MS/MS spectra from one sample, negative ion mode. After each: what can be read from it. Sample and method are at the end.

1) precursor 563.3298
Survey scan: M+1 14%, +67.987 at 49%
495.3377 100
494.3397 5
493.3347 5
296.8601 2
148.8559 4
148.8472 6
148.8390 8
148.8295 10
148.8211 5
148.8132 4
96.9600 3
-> Tentative formulas, best first: C35H48O4P- (score 0.18, explains 45%). RT = 469 s CE 30.

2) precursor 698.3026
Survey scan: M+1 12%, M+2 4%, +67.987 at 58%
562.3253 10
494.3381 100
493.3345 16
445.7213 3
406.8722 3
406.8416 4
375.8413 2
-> Tentative formulas, best first: C33H48NO15- (score 0.23, explains 71%). RT = 471 s CE 30.

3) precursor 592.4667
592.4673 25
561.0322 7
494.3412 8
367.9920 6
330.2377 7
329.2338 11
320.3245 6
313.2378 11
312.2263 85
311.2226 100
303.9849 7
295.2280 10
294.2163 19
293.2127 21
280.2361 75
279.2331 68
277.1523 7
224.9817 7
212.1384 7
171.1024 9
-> The ion is C36H63O6-. Class: Fatty Acyls. The selected precursor is its M+1 isotope peak. Estimated probability 0.97. RT = 476 s CE 30.

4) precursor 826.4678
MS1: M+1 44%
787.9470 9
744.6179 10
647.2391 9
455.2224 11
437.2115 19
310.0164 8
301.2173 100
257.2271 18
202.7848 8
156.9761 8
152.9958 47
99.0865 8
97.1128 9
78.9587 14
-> Ion C46H69NO10P-, likely [M-H]- of C46H70NO10P; structure open. Class: Glycerophospholipids. Estimated probability 0.81. RT = 478 s CE 30.
Peaks: 301.2173 = C20H29O2- | 257.2271 = C19H29- | 152.9958 = C3H6O5P- | 78.9587 = O3P-

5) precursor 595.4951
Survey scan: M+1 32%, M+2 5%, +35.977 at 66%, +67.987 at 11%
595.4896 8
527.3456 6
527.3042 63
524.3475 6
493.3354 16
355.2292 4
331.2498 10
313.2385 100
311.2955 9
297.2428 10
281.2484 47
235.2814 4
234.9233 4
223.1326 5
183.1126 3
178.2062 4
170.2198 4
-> Best ion formula, uncertain: C36H67O6-. Estimated probability 0.85. RT = 485 s CE 30.
Peaks: 595.4896 = C36H67O6- precursor | 331.2498 = C18H35O5- | 313.2385 = C18H33O4- | 311.2955 = C20H39O2- | 297.2428 = C18H33O3- | 281.2484 = C18H33O2- | 223.1326 = C13H19O3-

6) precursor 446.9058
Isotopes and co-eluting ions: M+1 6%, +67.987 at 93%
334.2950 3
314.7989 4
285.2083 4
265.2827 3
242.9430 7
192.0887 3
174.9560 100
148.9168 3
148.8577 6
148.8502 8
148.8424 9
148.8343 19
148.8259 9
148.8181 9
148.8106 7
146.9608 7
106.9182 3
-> Likely inorganic or metal-containing ion. Estimated probability 0.80. RT = 491 s CE 30.

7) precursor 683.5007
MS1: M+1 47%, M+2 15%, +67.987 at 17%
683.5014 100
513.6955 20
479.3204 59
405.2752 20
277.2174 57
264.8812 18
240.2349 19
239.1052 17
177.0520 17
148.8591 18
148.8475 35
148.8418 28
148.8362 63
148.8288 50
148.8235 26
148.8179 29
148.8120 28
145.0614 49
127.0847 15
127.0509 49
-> Best ion formula, uncertain: C41H67N2O6-. RT = 500 s CE 30.

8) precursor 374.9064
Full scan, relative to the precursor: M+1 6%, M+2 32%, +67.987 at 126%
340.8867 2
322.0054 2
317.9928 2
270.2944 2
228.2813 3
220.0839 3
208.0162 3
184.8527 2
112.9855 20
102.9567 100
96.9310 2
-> Probably not a sample metabolite as such: salt cluster ion, C5H5O10ClNa5-. Estimated probability 0.88. RT = 506 s CE 30.

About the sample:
Organism: Helicoverpa armigera
Instrument: Thermo Fusion Tribrid Orbitrap
Material: whole larvae
Medium: artificial diet
Treatment: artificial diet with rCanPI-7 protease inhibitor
Method: negative mode
Time: early response (0.5-6 h)
Sample: chromatography: Reversed phase; ACQUITY UPLC HSS T3 (100 x 2.1mm,1.8um)
Study: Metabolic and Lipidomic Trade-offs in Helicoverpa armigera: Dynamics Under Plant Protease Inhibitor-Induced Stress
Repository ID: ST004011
